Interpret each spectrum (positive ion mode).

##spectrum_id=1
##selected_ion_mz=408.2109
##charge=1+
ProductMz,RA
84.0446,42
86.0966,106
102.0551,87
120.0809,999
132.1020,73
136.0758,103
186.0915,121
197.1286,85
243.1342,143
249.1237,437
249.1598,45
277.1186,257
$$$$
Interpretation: Likely formula C20H29N3O6 ([M+H]+, ion C20H30N3O6+). Retention 2.8 min.
Peaks:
- 84.0446 = C4H6NO+
- 86.0966 = C5H12N+
- 102.0551 = C4H8NO2+
- 120.0809 = C8H10N+
- 132.1020 = C6H14NO2+
- 136.0758 = C8H10NO+
- 186.0915 = C12H12NO+
- 197.1286 = C10H17N2O2+
- 243.1342 = C11H19N2O4+
- 249.1237 = C13H17N2O3+
- 249.1598 = C14H21N2O2+
- 277.1186 = C14H17N2O4+
Candidates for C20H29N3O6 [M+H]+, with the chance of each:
- Phe-Glu-Leu, CC(C)CC(NC(=O)C(CCC(=O)O)NC(=O)C(N)Cc1ccccc1)C(=O)O 30%
- Phe-Glu-Ile, CCC(C)C(NC(=O)C(CCC(=O)O)NC(=O)C(N)Cc1ccccc1)C(=O)O 14%
- none of these 56%

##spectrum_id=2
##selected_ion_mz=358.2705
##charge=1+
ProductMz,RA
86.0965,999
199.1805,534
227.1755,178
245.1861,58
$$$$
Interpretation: Likely formula C18H35N3O4 ([M+H]+, ion C18H36N3O4+). Retention 2.7 min.
Peaks:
- 86.0965 = C5H12N+
- 199.1805 = C11H23N2O+
- 227.1755 = C12H23N2O2+
- 245.1861 = C12H25N2O3+
Candidates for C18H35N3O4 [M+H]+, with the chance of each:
- Leu-leu-leu, CC(C)CC(N)C(=O)NC(CC(C)C)C(=O)NC(CC(C)C)C(=O)O 15%
- Ile-Ile-Ile, CCC(C)C(N)C(=O)NC(C(=O)NC(C(=O)O)C(C)CC)C(C)CC 4%
- none of these 81%

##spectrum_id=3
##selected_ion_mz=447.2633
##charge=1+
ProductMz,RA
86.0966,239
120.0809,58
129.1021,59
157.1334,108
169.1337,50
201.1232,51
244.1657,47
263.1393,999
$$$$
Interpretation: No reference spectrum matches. No confident formula. Low-mass fragments fit 120.0809 C8H10N+, 86.0966 C5H12N+. Retention 2.9 min.

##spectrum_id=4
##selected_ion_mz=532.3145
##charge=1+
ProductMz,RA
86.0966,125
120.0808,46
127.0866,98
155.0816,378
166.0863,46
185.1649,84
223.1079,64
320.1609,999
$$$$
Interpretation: Likely formula C27H41N5O6 ([M+H]+, ion C27H42N5O6+). Retention 2.8 min.
Peaks:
- 86.0966 = C5H12N+
- 120.0808 = C8H10N+
- 127.0866 = C6H11N2O+
- 155.0816 = C7H11N2O2+
- 166.0863 = C9H12NO2+
- 185.1649 = C10H21N2O+
- 223.1079 = C11H15N2O3+
- 320.1609 = C16H22N3O4+

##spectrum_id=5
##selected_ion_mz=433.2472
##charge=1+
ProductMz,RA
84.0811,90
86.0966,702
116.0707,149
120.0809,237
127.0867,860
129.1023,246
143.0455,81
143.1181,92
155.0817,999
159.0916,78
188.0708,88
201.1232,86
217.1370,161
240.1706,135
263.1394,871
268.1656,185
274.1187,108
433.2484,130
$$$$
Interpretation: Tentative composition C22H33N4O5+. This scan alone may not settle the call. Retention 2.8 min.
Peaks:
- 84.0811 = C5H10N+
- 86.0966 = C5H12N+
- 116.0707 = C5H10NO2+
- 120.0809 = C8H10N+
- 127.0867 = C6H11N2O+
- 129.1023 = C6H13N2O+
- 143.0455 = C5H7N2O3+
- 143.1181 = C7H15N2O+
- 155.0817 = C7H11N2O2+
- 159.0916 = C10H11N2+
- 188.0708 = C11H10NO2+
- 201.1232 = C9H17N2O3+
- 240.1706 = C12H22N3O2+
- 263.1394 = C14H19N2O3+
- 268.1656 = C13H22N3O3+
- 274.1187 = C14H16N3O3+
- 433.2484 = precursor

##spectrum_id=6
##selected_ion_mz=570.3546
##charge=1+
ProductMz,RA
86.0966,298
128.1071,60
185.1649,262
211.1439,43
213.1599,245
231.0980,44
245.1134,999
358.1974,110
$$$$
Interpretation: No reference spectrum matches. Ranked ion formulas (unconfirmed): C32H48N3O6+ (91% of fragment height). Low-mass fragments fit 128.1071 C7H14NO+, 86.0966 C5H12N+. Retention 2.5 min.

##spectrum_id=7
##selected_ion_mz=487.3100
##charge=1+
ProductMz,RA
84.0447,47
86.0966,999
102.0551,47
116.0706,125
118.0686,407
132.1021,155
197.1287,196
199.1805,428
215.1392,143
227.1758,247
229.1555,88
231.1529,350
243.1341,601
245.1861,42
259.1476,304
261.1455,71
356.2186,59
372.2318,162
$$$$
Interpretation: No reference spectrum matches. No confident formula. Low-mass fragments fit 132.1021 C6H14NO2+, 116.0706 C5H10NO2+, 86.0966 C5H12N+. Retention 2.9 min.

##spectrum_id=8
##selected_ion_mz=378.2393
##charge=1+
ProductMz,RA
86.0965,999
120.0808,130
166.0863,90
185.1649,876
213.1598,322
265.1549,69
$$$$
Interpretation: Tentatively Ile-Val-Phe, CCC(C)C(N)C(=O)NC(C(=O)NC(Cc1ccccc1)C(=O)O)C(C)C or a related isomer (C20H31N3O4, [M+H]+). Class: Polypeptides. Retention 2.7 min.
Peaks:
- 86.0965 = C5H12N+
- 120.0808 = C8H10N+
- 166.0863 = C9H12NO2+
- 185.1649 = C10H21N2O+
- 213.1598 = C11H21N2O2+
- 265.1549 = C14H21N2O3+
Candidates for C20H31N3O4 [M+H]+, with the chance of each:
- Ile-Val-Phe, CCC(C)C(N)C(=O)NC(C(=O)NC(Cc1ccccc1)C(=O)O)C(C)C 13%
- Leu-Val-Phe, CC(C)CC(N)C(=O)NC(C(=O)NC(Cc1ccccc1)C(=O)O)C(C)C 10%
- Val-Leu-Phe, CC(C)CC(NC(=O)C(N)C(C)C)C(=O)NC(Cc1ccccc1)C(=O)O 7%
- Val-Ile-Phe, CCC(C)C(NC(=O)C(N)C(C)C)C(=O)NC(Cc1ccccc1)C(=O)O 6%
- none of these 64%

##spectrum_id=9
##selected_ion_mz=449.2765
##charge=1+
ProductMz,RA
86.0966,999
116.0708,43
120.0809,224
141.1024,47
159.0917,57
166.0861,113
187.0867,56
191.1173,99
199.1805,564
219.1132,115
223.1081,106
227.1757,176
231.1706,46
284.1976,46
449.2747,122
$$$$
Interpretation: Tentatively CC(C)CC(N)C(=O)NC(CC(C)C)C(=O)NCC(=O)NC(Cc1ccccc1)C(=O)O or a related isomer (C23H36N4O5, [M+H]+). Class: Polypeptides. Retention 3.0 min.
Peaks:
- 86.0966 = C5H12N+
- 116.0708 = C5H10NO2+
- 120.0809 = C8H10N+
- 141.1024 = C7H13N2O+
- 159.0917 = C10H11N2+
- 166.0861 = C9H12NO2+
- 187.0867 = C11H11N2O+
- 191.1173 = C11H15N2O+
- 199.1805 = C11H23N2O+
- 219.1132 = C12H15N2O2+
- 223.1081 = C11H15N2O3+
- 227.1757 = C12H23N2O2+
- 231.1706 = C11H23N2O3+
- 284.1976 = C14H26N3O3+
- 449.2747 = precursor
Candidates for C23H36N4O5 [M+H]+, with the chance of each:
- CC(C)CC(N)C(=O)NC(CC(C)C)C(=O)NCC(=O)NC(Cc1ccccc1)C(=O)O 18%
- none of these 82%

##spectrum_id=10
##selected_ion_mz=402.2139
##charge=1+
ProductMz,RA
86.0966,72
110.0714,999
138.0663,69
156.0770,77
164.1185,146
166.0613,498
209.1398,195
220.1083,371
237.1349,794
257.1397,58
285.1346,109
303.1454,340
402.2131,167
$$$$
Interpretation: [M+H]+ of C20H27N5O4; probably CC(C)C(N)C(=O)NC(Cc1cnc[nH]1)C(=O)NC(Cc1ccccc1)C(=O)O or a near isomer. Class: Polypeptides. Retention 2.6 min.
Peaks:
- 86.0966 = C5H12N+
- 110.0714 = C5H8N3+
- 138.0663 = C6H8N3O+
- 156.0770 = C6H10N3O2+
- 164.1185 = C9H14N3+
- 166.0613 = C7H8N3O2+
- 209.1398 = C10H17N4O+
- 220.1083 = C11H14N3O2+
- 237.1349 = C11H17N4O2+
- 257.1397 = C14H17N4O+
- 285.1346 = C15H17N4O2+
- 303.1454 = C15H19N4O3+ (C5H9NO lost)
- 402.2131 = precursor
Candidates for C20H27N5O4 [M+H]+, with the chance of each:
- CC(C)C(N)C(=O)NC(Cc1cnc[nH]1)C(=O)NC(Cc1ccccc1)C(=O)O 74%
- none of these 26%

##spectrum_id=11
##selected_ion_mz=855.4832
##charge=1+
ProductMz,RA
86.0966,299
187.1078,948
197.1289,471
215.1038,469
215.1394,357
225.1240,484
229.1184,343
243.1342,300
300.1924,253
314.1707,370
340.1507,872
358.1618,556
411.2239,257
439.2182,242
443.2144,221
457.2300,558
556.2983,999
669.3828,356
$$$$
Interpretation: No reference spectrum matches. No confident formula. Low-mass fragments fit 86.0966 C5H12N+. Retention 2.8 min.

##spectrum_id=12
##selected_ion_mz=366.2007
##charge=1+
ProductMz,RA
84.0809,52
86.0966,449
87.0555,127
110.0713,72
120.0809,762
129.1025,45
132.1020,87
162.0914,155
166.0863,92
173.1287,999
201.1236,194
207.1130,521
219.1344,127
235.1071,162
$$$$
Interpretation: Tentatively Leu-Ser-Phe, CC(C)CC(N)C(=O)NC(CO)C(=O)NC(Cc1ccccc1)C(=O)O or a related isomer (C18H27N3O5, [M+H]+). Class: Polypeptides. Retention 2.7 min.
Peaks:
- 84.0809 = C5H10N+
- 86.0966 = C5H12N+
- 87.0555 = C3H7N2O+
- 110.0713 = C5H8N3+
- 120.0809 = C8H10N+
- 129.1025 = C6H13N2O+
- 132.1020 = C6H14NO2+
- 162.0914 = C10H12NO+
- 166.0863 = C9H12NO2+
- 173.1287 = C8H17N2O2+
- 201.1236 = C9H17N2O3+
- 207.1130 = C11H15N2O2+
- 219.1344 = C9H19N2O4+
- 235.1071 = C12H15N2O3+

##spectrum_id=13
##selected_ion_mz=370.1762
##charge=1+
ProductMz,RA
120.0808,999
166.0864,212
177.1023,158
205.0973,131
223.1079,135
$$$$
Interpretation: [M+H]+ of C20H23N3O4; probably Phe-Gly-Phe, NC(Cc1ccccc1)C(=O)NCC(=O)NC(Cc1ccccc1)C(=O)O or a near isomer. Retention 2.8 min.
Peaks:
- 120.0808 = C8H10N+
- 166.0864 = C9H12NO2+
- 177.1023 = C10H13N2O+
- 205.0973 = C11H13N2O2+
- 223.1079 = C11H15N2O3+
Candidates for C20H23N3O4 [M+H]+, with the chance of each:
- Phe-Gly-Phe, NC(Cc1ccccc1)C(=O)NCC(=O)NC(Cc1ccccc1)C(=O)O 77%
- none of these 23%

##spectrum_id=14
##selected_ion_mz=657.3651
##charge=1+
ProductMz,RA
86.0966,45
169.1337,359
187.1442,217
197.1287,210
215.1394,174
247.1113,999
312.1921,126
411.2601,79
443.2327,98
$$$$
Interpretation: Likely formula C30H52N6O8S ([M+H]+, ion C30H53N6O8S+). Retention 2.8 min.
Peaks:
- 86.0966 = C5H12N+
- 169.1337 = C9H17N2O+
- 187.1442 = C9H19N2O2+
- 197.1287 = C10H17N2O2+
- 215.1394 = C10H19N2O3+
- 312.1921 = C15H26N3O4+
- 411.2601 = C20H35N4O5+
- 443.2327 = C20H35N4O5S+

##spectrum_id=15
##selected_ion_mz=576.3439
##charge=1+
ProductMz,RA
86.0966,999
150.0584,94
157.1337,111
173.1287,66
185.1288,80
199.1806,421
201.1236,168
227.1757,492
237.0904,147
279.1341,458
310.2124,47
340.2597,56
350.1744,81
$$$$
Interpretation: Likely formula C26H49N5O7S ([M+H]+, ion C26H50N5O7S+). Retention 2.8 min.
Peaks:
- 86.0966 = C5H12N+
- 150.0584 = C5H12NO2S+
- 157.1337 = C8H17N2O+
- 173.1287 = C8H17N2O2+
- 185.1288 = C9H17N2O2+
- 199.1806 = C11H23N2O+
- 201.1236 = C9H17N2O3+
- 227.1757 = C12H23N2O2+
- 279.1341 = C14H19N2O4+
- 310.2124 = C16H28N3O3+
- 340.2597 = C18H34N3O3+
- 350.1744 = C14H28N3O5S+

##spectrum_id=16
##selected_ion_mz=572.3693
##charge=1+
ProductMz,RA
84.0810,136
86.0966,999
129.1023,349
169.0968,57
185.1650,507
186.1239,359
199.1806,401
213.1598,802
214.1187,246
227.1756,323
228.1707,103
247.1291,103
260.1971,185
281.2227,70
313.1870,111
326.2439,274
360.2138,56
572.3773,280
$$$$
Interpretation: Tentative composition C30H55NO7P+. This spectrum alone may not be enough to confirm it. Retention 2.6 min.

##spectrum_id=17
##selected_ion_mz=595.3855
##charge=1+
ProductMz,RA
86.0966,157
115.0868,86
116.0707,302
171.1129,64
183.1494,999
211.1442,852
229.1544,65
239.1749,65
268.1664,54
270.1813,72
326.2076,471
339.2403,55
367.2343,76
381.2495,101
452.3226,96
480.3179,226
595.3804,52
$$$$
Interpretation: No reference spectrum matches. No confident formula. Low-mass fragments fit 171.1129 C8H15N2O2+, 116.0707 C5H10NO2+, 115.0868 C5H11N2O+, 86.0966 C5H12N+. Retention 2.9 min.

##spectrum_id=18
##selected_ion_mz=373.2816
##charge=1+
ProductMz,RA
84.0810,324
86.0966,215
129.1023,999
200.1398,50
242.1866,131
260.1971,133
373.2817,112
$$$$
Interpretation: Tentatively Lys-Ile-Leu, CCC(C)C(NC(=O)C(N)CCCCN)C(=O)NC(CC(C)C)C(=O)O or a related isomer (C18H36N4O4, [M+H]+). Class: Polypeptides. Retention 2.7 min.
Peaks:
- 84.0810 = C5H10N+
- 86.0966 = C5H12N+
- 129.1023 = C6H13N2O+
- 200.1398 = C9H18N3O2+
- 242.1866 = C12H24N3O2+
- 260.1971 = C12H26N3O3+
- 373.2817 = precursor

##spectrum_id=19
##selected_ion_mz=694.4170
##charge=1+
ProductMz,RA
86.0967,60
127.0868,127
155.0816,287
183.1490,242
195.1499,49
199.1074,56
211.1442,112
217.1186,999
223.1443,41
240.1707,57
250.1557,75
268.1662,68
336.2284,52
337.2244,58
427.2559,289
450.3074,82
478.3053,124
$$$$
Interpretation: Tentative composition C33H56N7O9+. Retention 2.7 min.
Peaks:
- 86.0967 = C5H12N+
- 127.0868 = C6H11N2O+
- 155.0816 = C7H11N2O2+
- 183.1490 = C10H19N2O+
- 195.1499 = C11H19N2O+
- 199.1074 = C9H15N2O3+
- 211.1442 = C11H19N2O2+
- 217.1186 = C9H17N2O4+
- 223.1443 = C12H19N2O2+
- 240.1707 = C12H22N3O2+
- 250.1557 = C13H20N3O2+
- 268.1662 = C13H22N3O3+
- 336.2284 = C18H30N3O3+
- 337.2244 = C17H29N4O3+
- 427.2559 = C20H35N4O6+
- 478.3053 = C26H42N2O6+•

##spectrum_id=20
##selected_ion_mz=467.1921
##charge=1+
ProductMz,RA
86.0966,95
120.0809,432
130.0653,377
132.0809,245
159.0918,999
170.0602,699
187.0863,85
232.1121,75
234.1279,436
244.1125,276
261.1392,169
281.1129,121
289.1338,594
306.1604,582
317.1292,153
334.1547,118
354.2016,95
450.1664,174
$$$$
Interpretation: [M+H]+ of C24H26N4O6; probably NC(Cc1c[nH]c2ccccc12)C(=O)NC(Cc1ccccc1)C(=O)NC(CC(=O)O)C(=O)O or a near isomer. Retention 2.6 min.
Peaks:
- 86.0966 = C5H12N+
- 120.0809 = C8H10N+
- 130.0653 = C9H8N+
- 132.0809 = C9H10N+
- 159.0918 = C10H11N2+
- 170.0602 = C11H8NO+
- 187.0863 = C11H11N2O+
- 232.1121 = C17H14N+
- 234.1279 = C17H16N+
- 244.1125 = C18H14N+
- 261.1392 = C18H17N2+
- 281.1129 = C13H17N2O5+
- 289.1338 = C19H17N2O+
- 306.1604 = C19H20N3O+
- 317.1292 = C20H17N2O2+
- 334.1547 = C20H20N3O2+
- 450.1664 = C24H24N3O6+ (NH3 lost)
Candidates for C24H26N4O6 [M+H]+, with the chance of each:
- NC(Cc1c[nH]c2ccccc12)C(=O)NC(Cc1ccccc1)C(=O)NC(CC(=O)O)C(=O)O 75%
- none of these 25%

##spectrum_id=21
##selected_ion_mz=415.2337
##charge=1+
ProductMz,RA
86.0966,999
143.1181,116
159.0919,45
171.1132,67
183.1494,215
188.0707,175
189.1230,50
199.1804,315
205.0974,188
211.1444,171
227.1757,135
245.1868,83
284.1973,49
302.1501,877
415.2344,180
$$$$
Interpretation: Tentatively CC(C)CC(N)C(=O)N1CCCC1C(=O)NC(Cc1c[nH]c2ccccc12)C(=O)O or a related isomer (C22H30N4O4, [M+H]+). Class: Carboxylic acids and derivatives. Retention 2.8 min.
Peaks:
- 86.0966 = C5H12N+
- 143.1181 = C7H15N2O+
- 159.0919 = C10H11N2+
- 171.1132 = C8H15N2O2+
- 183.1494 = C10H19N2O+
- 188.0707 = C11H10NO2+
- 189.1230 = C8H17N2O3+
- 199.1804 = C11H23N2O+
- 205.0974 = C11H13N2O2+
- 211.1444 = C11H19N2O2+
- 227.1757 = C12H23N2O2+
- 245.1868 = C12H25N2O3+
- 284.1973 = C14H26N3O3+
- 302.1501 = C16H20N3O3+
- 415.2344 = precursor
Candidates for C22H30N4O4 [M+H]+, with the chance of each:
- CC(C)CC(N)C(=O)N1CCCC1C(=O)NC(Cc1c[nH]c2ccccc12)C(=O)O 25%
- CCC(C)C(N)C(=O)N1CCCC1C(=O)NC(Cc1c[nH]c2ccccc12)C(=O)O 18%
- none of these 57%

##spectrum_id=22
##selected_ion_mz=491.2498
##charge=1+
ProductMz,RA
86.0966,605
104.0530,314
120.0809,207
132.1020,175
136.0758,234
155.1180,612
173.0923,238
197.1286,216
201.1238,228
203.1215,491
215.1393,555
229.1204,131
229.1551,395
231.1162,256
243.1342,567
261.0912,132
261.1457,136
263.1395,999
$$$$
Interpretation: Likely formula C24H34N4O7 ([M+H]+, ion C24H35N4O7+). This scan alone may not settle the call. Retention 2.5 min.
Peaks:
- 86.0966 = C5H12N+
- 120.0809 = C8H10N+
- 132.1020 = C6H14NO2+
- 136.0758 = C8H10NO+
- 155.1180 = C8H15N2O+
- 173.0923 = C7H13N2O3+
- 197.1286 = C10H17N2O2+
- 201.1238 = C9H17N2O3+
- 215.1393 = C10H19N2O3+
- 229.1204 = C13H15N3O+•
- 229.1551 = C11H21N2O3+
- 231.1162 = C18H15+
- 243.1342 = C11H19N2O4+
- 261.0912 = C18H13O2+
- 261.1457 = C11H21N2O5+
- 263.1395 = C14H19N2O3+

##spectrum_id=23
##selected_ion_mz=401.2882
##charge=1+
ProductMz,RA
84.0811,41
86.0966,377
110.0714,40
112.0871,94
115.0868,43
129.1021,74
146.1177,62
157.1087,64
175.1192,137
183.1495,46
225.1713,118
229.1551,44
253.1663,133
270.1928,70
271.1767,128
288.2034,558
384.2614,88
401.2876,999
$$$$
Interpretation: [M+H]+ of C18H36N6O4; probably isoleucylleucylarginine, CCC(C)C(N)C(=O)NC(CC(C)C)C(=O)NC(CCCN=C(N)N)C(=O)O or a near isomer. Class: Polypeptides. Retention 2.9 min.
Peaks:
- 84.0811 = C5H10N+
- 86.0966 = C5H12N+
- 110.0714 = C5H8N3+
- 112.0871 = C5H10N3+
- 115.0868 = C5H11N2O+
- 129.1021 = C6H13N2O+
- 146.1177 = C7H16NO2+
- 157.1087 = C6H13N4O+
- 175.1192 = C6H15N4O2+
- 183.1495 = C10H19N2O+
- 225.1713 = C11H21N4O+
- 229.1551 = C11H21N2O3+
- 253.1663 = C12H21N4O2+
- 270.1928 = C12H24N5O2+
- 271.1767 = C12H23N4O3+
- 288.2034 = C12H26N5O3+
- 384.2614 = C18H34N5O4+ (NH3 lost)
- 401.2876 = precursor

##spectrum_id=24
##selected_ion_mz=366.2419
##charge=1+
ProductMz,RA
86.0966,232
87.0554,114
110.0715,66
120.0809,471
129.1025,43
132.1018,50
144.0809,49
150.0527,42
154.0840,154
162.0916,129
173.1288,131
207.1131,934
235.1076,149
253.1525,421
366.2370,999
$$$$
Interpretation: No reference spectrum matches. No confident formula. Low-mass fragments fit 173.1288 C8H17N2O2+, 144.0809 C10H10N+, 120.0809 C8H10N+, 110.0715 C5H8N3+, 87.0554 C3H7N2O+, 86.0966 C5H12N+. Retention 2.6 min.

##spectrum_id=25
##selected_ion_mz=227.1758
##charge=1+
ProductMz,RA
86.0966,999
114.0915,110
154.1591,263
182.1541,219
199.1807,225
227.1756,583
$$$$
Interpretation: Tentatively Cyclo(L-leucyl-leucyl), CC(C)CC1NC(=O)C(CC(C)C)NC1=O or a related isomer (C12H22N2O2, [M+H]+). Class: Carboxylic acids and derivatives. Retention 2.9 min.
Peaks:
- 86.0966 = C5H12N+
- 114.0915 = C6H12NO+
- 154.1591 = C10H20N+ (C2H3NO2 lost)
- 182.1541 = C11H20NO+ (CH3NO lost)
- 199.1807 = C11H23N2O+ (CO lost)
- 227.1756 = precursor
Candidates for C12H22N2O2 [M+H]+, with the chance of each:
- Cyclo(L-leucyl-leucyl), CC(C)CC1NC(=O)C(CC(C)C)NC1=O 50%
- Cyclo-(Leu-Ile), CCC(C)C1N=C(O)C(CC(C)C)N=C1O 4%
- none of these 46%

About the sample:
Organism: Bacillus subtilis
Acquired on: Q Exactive
Study: Bacillus-Fungus interaction IV
Tags: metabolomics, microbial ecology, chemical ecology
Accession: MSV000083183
